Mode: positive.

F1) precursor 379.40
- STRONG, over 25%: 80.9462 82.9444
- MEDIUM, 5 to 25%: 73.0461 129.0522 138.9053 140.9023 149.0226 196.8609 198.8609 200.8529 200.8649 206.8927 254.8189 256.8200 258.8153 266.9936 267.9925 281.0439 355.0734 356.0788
Reads as siloxane background ion. This scan alone may not settle the call. It comes off at 105 s.

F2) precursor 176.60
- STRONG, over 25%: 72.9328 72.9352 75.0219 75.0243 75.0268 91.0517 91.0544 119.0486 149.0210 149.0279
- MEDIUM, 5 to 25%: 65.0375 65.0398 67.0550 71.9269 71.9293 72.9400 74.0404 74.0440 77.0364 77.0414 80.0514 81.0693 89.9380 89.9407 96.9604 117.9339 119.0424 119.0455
No confident match or formula. It comes off at 199 s.

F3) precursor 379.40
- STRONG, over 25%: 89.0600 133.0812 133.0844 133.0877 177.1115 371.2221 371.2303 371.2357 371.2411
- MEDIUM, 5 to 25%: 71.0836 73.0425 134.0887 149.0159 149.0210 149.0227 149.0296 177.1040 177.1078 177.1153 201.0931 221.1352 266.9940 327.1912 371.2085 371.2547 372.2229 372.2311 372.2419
Reads as siloxane background ion. This scan alone may not settle the call. It comes off at 246 s.

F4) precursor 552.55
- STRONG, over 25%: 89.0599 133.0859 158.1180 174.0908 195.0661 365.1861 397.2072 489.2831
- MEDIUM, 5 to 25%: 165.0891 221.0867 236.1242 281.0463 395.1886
Low-mass fragments fit 158.1180 C8H16NO2+, 133.0859 C6H13O3+, 89.0599 C4H9O2+. It comes off at 256 s.

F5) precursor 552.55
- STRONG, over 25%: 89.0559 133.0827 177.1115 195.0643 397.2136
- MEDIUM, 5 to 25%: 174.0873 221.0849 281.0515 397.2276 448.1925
Low-mass fragments fit 174.0873 C6H12N3O3+. It comes off at 297 s.

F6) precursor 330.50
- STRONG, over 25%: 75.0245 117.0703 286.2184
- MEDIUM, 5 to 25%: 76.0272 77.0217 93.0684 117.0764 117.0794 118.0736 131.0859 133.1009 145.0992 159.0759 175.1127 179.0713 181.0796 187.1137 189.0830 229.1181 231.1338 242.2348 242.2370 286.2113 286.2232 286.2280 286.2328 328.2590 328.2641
Low-mass fragments fit 117.0703 C9H9+. It comes off at 384 s.

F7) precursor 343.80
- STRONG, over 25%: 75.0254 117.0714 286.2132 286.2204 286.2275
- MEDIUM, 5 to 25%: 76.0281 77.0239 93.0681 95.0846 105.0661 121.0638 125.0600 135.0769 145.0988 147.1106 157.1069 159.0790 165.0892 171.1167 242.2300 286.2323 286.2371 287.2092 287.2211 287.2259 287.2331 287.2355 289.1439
Low-mass fragments fit 125.0600 C7H9O2+, 105.0661 C3H9N2O2+. It comes off at 405 s.

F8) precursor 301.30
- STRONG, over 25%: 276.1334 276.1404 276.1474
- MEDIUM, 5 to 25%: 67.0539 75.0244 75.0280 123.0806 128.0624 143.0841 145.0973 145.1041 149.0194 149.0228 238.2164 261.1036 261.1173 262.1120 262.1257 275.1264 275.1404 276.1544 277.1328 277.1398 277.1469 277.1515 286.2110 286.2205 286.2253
Low-mass fragments fit 67.0539 C5H7+. It comes off at 410 s.

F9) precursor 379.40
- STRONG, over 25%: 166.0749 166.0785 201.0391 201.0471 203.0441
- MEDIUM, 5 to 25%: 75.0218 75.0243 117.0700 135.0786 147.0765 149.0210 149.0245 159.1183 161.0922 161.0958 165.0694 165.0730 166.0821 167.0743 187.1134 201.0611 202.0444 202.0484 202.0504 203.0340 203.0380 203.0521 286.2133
Low-mass fragments fit 161.0958 C11H13O+, 161.0922 C6H13N2O3+, 147.0765 C5H11N2O3+, 117.0700 C9H9+. It comes off at 429 s.

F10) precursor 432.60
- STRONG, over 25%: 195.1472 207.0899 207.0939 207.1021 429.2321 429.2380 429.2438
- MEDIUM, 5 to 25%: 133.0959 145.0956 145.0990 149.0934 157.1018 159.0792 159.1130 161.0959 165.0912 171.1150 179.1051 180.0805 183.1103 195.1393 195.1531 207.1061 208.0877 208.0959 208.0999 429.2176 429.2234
Low-mass fragments fit 165.0912 C10H13O2+, 161.0959 C11H13O+, 159.1130 C7H15N2O2+, 157.1018 C12H13+. It comes off at 460 s.

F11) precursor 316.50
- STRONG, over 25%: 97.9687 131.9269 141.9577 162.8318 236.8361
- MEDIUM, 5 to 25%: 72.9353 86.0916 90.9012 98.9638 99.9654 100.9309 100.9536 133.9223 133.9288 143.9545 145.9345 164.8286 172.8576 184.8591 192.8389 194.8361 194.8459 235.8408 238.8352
Reads as inorganic or metal-containing ion. It comes off at 474 s.

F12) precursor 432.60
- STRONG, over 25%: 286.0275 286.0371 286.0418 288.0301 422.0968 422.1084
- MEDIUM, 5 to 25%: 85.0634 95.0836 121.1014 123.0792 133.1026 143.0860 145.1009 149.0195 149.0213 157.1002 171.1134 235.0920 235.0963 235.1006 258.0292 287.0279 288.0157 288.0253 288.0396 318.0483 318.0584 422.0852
Low-mass fragments fit 171.1134 C8H15N2O2+, 145.1009 C11H13+, 143.0860 C11H11+, 121.1014 C9H13+. It comes off at 570 s.

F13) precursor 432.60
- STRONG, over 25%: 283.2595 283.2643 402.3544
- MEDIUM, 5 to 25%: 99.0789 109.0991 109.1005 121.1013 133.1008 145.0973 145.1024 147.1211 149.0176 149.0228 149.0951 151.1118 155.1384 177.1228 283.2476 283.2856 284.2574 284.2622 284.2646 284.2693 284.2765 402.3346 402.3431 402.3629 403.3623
Low-mass fragments fit 151.1118 C10H15O+, 145.0973 C6H13N2O2+, 121.1013 C9H13+. It comes off at 604 s.

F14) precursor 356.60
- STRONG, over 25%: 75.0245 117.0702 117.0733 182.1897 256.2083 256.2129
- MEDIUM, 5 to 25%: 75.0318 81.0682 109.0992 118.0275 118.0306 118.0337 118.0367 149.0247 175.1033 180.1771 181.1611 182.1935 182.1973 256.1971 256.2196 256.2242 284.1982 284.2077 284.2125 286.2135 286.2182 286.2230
Low-mass fragments fit 117.0702 C9H9+. It comes off at 605 s.

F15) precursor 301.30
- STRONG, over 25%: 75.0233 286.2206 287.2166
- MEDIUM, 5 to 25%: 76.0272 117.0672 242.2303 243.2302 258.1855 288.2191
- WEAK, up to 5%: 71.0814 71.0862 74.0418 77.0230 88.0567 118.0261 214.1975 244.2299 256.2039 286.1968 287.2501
Unknown. It comes off at 744 s.

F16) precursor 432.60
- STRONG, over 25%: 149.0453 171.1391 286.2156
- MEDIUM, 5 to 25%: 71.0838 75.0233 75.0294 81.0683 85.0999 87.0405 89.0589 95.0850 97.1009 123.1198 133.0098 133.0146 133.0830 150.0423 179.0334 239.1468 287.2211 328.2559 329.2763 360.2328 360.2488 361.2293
Low-mass fragments fit 97.1009 C7H13+. It comes off at 917 s.

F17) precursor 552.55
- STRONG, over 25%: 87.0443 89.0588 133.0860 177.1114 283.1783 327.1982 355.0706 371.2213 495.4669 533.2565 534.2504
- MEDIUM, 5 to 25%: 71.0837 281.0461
Low-mass fragments fit 133.0860 C6H13O3+, 87.0443 C4H7O2+. It comes off at 1012 s.

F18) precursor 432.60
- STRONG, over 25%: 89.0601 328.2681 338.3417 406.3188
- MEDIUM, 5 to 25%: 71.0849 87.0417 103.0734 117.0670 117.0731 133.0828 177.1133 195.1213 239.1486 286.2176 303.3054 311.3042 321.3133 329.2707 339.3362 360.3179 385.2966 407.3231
Low-mass fragments fit 89.0601 C4H9O2+. It comes off at 1259 s.

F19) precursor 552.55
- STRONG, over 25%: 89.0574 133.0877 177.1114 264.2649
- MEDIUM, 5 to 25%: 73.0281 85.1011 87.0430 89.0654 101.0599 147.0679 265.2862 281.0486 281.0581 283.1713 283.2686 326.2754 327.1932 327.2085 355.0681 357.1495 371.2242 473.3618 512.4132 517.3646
Low-mass fragments fit 101.0599 C5H9O2+, 85.1011 C6H13+, 73.0281 C3H5O2+. It comes off at 1270 s.

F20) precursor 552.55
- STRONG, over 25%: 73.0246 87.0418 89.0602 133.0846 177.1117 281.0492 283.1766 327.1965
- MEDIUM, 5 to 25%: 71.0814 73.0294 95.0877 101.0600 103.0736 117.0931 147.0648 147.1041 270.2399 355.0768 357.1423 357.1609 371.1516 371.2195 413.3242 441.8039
Low-mass fragments fit 101.0600 C5H9O2+, 89.0602 C4H9O2+. It comes off at 1456 s.

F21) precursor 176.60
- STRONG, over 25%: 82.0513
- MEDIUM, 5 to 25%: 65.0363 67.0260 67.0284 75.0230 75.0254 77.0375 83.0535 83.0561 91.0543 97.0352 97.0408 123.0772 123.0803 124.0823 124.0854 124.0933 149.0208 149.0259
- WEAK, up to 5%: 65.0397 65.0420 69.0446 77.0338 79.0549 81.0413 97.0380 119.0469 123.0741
Unknown. It comes off at 1491 s.

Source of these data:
Source given for the study: Water
Method: in-house method, reversed-phase LC-HRMS
Material: river water passive sampler extract
Keywords: Network
